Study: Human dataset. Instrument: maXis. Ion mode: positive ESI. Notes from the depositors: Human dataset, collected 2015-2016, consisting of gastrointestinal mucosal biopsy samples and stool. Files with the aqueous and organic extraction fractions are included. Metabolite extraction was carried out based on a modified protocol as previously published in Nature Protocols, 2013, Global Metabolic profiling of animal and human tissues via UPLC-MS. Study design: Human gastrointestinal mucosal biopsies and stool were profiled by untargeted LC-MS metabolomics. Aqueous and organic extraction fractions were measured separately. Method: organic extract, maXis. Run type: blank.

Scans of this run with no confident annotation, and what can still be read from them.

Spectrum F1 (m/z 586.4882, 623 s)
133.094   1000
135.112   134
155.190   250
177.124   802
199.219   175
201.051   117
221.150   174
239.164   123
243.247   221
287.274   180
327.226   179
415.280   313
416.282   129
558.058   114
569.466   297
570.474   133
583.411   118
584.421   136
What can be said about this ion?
Unassigned.

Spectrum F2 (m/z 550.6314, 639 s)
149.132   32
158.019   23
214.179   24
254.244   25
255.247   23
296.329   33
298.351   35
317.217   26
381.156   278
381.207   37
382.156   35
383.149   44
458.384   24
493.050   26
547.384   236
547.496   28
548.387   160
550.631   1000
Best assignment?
Best ion formula, uncertain: C38H80N+. A better scan would help confirm this.

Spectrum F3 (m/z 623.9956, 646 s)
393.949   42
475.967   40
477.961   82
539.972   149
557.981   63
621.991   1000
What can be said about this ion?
Reads as inorganic or metal-containing ion.

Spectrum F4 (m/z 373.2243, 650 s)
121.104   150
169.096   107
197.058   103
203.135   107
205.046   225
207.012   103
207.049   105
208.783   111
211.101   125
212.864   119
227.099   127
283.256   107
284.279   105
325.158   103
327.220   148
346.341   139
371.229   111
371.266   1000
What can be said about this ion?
Neutral losses: CH2O2 to 327.220.

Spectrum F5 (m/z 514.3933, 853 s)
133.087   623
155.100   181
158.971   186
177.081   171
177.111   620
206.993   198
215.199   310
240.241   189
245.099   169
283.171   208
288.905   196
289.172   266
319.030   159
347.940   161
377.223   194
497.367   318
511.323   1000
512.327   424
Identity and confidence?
Best ion formula, uncertain: C25H56NO9+. Much of the strong signal is not assigned to this ion.

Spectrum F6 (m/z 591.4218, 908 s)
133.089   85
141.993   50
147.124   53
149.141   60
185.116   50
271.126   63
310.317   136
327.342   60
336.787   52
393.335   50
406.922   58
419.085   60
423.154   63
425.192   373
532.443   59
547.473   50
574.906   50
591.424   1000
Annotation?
Low-mass fragments fit 149.141 C5H17N4O+, 147.124 C5H15N4O+.

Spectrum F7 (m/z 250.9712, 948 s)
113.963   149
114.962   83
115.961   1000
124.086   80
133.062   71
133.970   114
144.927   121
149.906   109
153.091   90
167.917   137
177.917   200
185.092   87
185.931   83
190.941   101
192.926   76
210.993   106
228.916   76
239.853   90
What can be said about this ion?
Ranked ion formulas (unconfirmed): C7H8ClN2O2S2+, score 0.14.

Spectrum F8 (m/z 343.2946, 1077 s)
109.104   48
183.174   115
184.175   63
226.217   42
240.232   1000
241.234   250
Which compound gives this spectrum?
Ranked ion formulas (unconfirmed): C19H39N2O3+, score 0.29.

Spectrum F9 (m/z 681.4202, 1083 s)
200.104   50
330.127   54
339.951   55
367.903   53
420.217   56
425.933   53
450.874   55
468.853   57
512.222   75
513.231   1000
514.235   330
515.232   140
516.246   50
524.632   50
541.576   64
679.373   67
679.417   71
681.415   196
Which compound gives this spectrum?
Ranked ion formulas (unconfirmed): C37H61O11+, score 0.13.

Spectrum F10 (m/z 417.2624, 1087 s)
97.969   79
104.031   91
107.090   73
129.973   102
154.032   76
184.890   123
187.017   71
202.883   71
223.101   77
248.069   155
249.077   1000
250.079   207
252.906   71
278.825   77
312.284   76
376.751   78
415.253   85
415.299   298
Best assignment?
Best ion formula, uncertain: C25H37O5+.

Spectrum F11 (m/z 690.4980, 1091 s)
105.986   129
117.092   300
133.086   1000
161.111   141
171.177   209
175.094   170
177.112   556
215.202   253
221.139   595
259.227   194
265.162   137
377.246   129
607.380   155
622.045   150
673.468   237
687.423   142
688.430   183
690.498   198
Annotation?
Best ion formula, uncertain: C33H72NO13+.

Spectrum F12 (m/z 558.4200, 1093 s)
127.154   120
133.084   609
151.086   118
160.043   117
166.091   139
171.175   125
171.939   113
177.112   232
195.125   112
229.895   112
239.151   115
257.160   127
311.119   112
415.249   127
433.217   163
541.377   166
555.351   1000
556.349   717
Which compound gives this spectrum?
Best ion formula, uncertain: C27H60NO10+. Much of the strong signal is not assigned to this ion.

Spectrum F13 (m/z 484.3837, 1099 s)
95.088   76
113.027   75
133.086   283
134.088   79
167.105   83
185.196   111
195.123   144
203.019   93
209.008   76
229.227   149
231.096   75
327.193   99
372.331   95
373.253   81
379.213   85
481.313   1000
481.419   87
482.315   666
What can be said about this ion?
Best ion formula, uncertain: C24H54NO8+. A better scan would help confirm this. Much of the strong signal is not assigned to this ion.

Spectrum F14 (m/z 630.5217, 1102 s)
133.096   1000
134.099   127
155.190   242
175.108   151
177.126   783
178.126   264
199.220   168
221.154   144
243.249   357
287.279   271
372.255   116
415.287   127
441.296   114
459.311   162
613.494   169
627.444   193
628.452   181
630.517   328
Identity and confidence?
Neutral losses: NH3 to 613.494. Low-mass fragments fit 133.096 C5H13N2O2+.

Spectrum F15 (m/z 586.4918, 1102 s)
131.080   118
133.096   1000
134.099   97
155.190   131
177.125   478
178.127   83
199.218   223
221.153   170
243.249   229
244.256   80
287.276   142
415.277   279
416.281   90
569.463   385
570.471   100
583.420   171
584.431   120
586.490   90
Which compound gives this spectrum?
Neutral losses: NH3 to 569.463. Low-mass fragments fit 133.096 C5H13N2O2+, 131.080 C5H11N2O2+.

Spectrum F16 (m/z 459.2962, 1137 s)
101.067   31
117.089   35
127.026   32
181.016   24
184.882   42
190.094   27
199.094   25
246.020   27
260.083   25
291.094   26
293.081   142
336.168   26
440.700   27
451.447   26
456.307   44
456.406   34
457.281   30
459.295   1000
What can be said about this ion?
Not annotated.

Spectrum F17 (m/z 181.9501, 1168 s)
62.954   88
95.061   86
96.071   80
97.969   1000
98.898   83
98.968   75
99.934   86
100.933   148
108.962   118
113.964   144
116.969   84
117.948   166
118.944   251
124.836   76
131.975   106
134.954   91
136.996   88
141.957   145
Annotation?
Reads as inorganic or metal-containing ion. A better scan would help confirm this.
